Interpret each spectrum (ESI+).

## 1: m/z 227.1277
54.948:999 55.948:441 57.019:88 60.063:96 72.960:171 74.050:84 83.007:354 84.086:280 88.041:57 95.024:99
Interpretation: Composition C12H19O4+; not identified further. A better scan would help confirm this. Some main peaks are unassigned, so the spectrum may be mixed. tR 2597 s.

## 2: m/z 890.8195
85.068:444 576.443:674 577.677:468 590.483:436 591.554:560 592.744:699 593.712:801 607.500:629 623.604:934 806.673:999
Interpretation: Ion formula probably C56H108NO6+. A better scan would help confirm this. Some main peaks are unassigned, so the spectrum may be mixed. tR 2597 s.

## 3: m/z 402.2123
54.901:32 99.007:999[C4H3O3+] 148.955:32 167.012:39 221.170:124 225.027:223 238.995:150 295.071:136 299.043:70 313.100:94
Interpretation: Ion formula probably C19H32NO8+. Estimated probability 0.53. tR 2597 s.

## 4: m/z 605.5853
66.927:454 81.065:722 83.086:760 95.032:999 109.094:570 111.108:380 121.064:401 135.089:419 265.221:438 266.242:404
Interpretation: Unknown. tR 2598 s.

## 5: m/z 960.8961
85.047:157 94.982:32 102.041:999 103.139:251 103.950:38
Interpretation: Ion formula probably C61H118NO6+. Some main peaks are unassigned, so the spectrum may be mixed. tR 2597 s.

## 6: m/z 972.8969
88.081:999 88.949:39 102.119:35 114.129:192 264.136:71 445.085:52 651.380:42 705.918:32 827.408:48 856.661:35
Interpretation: Ion formula probably C62H118NO6+. Some main peaks are unassigned, so the spectrum may be mixed. tR 2598 s.

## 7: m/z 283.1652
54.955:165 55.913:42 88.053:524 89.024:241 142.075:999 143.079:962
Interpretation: Ion formula probably C14H23N2O4+. A better scan would help confirm this. tR 2598 s.

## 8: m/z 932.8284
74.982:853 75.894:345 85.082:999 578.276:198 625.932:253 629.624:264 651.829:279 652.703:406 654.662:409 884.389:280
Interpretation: Ion formula probably C58H110NO7+. Another ion of the same compound would help confirm this. Some main peaks are unassigned, so the spectrum may be mixed. tR 2598 s.

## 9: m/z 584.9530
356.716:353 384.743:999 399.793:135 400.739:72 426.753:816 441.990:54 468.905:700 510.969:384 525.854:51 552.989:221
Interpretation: Reads as inorganic or metal-containing ion. Estimated probability 0.65. tR 2597 s.

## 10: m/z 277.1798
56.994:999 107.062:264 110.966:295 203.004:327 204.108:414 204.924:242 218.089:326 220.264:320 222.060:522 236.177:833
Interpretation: Ion formula probably C17H25O3+. Another ion of the same compound would help confirm this. Some main peaks are unassigned, so the spectrum may be mixed. tR 2598 s.

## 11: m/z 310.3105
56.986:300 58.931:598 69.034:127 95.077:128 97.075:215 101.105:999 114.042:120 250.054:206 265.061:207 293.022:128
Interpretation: Ion formula probably C20H40NO+. Some main peaks are unassigned, so the spectrum may be mixed. tR 2598 s.

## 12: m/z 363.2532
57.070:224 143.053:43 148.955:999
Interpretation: Composition C22H35O4+; not identified further. A better scan would help confirm this. Some main peaks are unassigned, so the spectrum may be mixed. tR 2597 s.

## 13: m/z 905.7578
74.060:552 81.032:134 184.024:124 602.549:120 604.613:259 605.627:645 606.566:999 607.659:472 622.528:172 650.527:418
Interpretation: Ion formula probably C57H102NaO6+. Another ion of the same compound would help confirm this. tR 2597 s.

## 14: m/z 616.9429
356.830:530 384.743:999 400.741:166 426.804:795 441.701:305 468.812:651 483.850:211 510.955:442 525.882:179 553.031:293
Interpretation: Reads as inorganic or metal-containing ion. Estimated probability 0.65. tR 2597 s.

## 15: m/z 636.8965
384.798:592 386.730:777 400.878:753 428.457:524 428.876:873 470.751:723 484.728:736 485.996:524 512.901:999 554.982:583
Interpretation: Reads as inorganic or metal-containing ion. Estimated probability 0.65. tR 2597 s.

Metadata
Sample origin: Homo sapiens
Mass spectrometer: Orbitrap Eclipse
Method: MS/MS in quadrupole linear ion trap
Material: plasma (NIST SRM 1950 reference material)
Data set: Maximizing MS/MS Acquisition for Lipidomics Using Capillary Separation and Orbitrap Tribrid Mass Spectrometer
Keywords: lipidomics, nanoLC, tribrid instrument
MassIVE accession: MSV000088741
